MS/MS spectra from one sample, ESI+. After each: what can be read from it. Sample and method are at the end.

{"Id": "F1", "PrecMz": 236.1124, "PrecursorCharge": "1+", "msms": [[213.9685, 164], [194.1286, 663], [172.9528, 315], [159.0654, 621, "C7H11O4+ (loss of C2H7NO2)"], [110.0716, 1000], [84.0808, 164], [70.0655, 646]]}
Call: Tentative composition C9H18NO6+. Another ion of the same compound would help confirm this. Estimated probability 0.82. Eluted at 0.8 min.

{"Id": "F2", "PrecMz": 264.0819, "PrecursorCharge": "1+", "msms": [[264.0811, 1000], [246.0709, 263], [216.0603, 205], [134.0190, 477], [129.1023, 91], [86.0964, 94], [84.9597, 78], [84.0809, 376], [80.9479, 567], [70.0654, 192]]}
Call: Precursor loses H2O to 246.0709. By mass alone: 84.0809 C5H10N+, 70.0654 C4H8N+. Possible markers: 84.0809 (lysine or pipecolate immonium), 70.0654 (proline immonium). No confident formula. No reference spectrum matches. Eluted at 0.8 min.

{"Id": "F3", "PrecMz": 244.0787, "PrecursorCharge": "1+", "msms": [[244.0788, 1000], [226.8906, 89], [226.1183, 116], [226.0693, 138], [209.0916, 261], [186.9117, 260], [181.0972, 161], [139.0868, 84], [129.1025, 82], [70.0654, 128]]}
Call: Precursor loses H2O to 226.0693. By mass alone: 139.0868 C7H11N2O+, 70.0654 C4H8N+. Possible markers: 70.0654 (proline immonium). No confident formula. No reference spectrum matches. Eluted at 0.9 min.

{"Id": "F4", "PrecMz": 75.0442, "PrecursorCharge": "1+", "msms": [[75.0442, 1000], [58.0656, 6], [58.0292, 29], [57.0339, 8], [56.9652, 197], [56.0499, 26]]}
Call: Tentative composition C3H7O2+. Eluted at 0.8 min.

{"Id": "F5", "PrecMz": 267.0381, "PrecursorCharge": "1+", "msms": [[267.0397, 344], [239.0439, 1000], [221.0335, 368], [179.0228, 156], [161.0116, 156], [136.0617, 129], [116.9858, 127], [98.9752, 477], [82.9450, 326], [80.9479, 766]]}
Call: Reads as metal adduct ion. Estimated probability 0.69. Eluted at 0.8 min.

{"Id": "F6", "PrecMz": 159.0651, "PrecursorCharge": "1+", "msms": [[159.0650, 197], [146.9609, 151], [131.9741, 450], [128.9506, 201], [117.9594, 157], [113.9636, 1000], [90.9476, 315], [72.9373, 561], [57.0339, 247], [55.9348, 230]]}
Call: Tentative composition C7H11O4+. This spectrum alone may not be enough to confirm it. Some main peaks are unassigned, so the spectrum may be mixed. Eluted at 0.9 min.

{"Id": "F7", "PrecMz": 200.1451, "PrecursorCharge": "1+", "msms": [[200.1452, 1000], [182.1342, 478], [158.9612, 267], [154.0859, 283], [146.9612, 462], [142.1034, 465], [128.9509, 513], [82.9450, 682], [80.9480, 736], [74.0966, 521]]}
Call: Precursor loses H2O to 182.1342. By mass alone: 74.0966 C4H12N+. No confident formula. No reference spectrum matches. Eluted at 0.8 min.

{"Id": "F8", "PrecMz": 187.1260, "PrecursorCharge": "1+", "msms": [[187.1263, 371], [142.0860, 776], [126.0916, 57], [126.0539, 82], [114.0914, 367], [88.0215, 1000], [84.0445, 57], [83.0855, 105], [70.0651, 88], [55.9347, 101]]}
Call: Tentative composition C9H19N2S+. This spectrum alone may not be enough to confirm it. Eluted at 0.9 min.

{"Id": "F9", "PrecMz": 254.1609, "PrecursorCharge": "1+", "msms": [[254.1608, 937, "C11H20N5O2+ (precursor)"], [237.1343, 62, "C11H17N4O2+ (loss of NH3)"], [196.1160, 49], [195.1126, 1000, "C10H15N2O2+ (loss of CH5N3)"], [194.1286, 172, "C10H16N3O+ (loss of CH4N2O)"], [167.1177, 80, "C9H15N2O+ (loss of C2H5N3O)"], [125.0708, 30], [98.0599, 22], [70.0653, 28]]}
Call: [M+H]+ of C11H19N5O2; a weak lead is Verpacamide A, NC(N)=NCCCC1NC(=O)C2CCCN2C1=O or something close to it. Likely class: Carboxylic acids and derivatives. Estimated probability 0.60. Eluted at 0.8 min.
Ranked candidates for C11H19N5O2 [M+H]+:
- 60% Verpacamide A, NC(N)=NCCCC1NC(=O)C2CCCN2C1=O
- 40% other

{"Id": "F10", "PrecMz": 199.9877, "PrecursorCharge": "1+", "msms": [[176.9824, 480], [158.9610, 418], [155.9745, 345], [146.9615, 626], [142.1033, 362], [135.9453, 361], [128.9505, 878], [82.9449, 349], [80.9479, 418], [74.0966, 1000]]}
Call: Reads as inorganic or metal-containing ion. This scan alone may not settle the call. Estimated probability 0.78. Eluted at 0.9 min.

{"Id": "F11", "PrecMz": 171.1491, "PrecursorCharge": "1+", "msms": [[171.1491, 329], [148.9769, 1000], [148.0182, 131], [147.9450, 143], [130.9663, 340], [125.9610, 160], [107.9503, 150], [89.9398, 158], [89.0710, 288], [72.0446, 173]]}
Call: Tentative composition C9H19N2O+. Some main peaks are unassigned, so the spectrum may be mixed. Eluted at 0.9 min.

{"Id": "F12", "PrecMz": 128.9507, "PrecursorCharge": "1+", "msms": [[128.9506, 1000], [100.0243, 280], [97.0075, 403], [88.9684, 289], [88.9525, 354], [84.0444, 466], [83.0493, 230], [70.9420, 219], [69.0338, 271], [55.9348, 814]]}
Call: Reads as inorganic or metal-containing ion. Estimated probability 0.80. Eluted at 0.8 min.

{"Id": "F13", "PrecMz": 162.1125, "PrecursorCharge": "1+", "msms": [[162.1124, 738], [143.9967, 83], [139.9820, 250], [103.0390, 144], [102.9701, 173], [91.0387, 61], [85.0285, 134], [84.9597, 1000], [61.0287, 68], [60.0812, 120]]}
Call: Ion formula C7H16NO3+; adduct and structure open. Some main peaks are unassigned, so the spectrum may be mixed. Eluted at 0.9 min.

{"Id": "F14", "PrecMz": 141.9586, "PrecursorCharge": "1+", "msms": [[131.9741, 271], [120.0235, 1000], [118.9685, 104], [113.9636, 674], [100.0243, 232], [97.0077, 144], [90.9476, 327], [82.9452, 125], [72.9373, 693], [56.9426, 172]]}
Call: Reads as inorganic or metal-containing ion. Estimated probability 0.80. Eluted at 0.8 min.

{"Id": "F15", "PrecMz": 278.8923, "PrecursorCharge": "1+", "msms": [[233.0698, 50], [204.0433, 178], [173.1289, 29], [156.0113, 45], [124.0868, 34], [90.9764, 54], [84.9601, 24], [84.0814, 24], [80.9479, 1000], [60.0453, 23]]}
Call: Reads as inorganic or metal-containing ion. This scan alone may not settle the call. Estimated probability 0.78. Eluted at 0.9 min.

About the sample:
Source given for the study: food fermentation metagenome
MS platform: Q Exactive
Study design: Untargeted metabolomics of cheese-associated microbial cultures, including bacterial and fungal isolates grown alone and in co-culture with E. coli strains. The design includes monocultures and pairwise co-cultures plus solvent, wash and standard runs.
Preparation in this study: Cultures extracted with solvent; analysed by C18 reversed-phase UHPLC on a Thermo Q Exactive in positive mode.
Method: C18 RP-UHPLC positive, Q Exactive
Treatment: monoculture
Title: cheese cultures - Jan 2018
MassIVE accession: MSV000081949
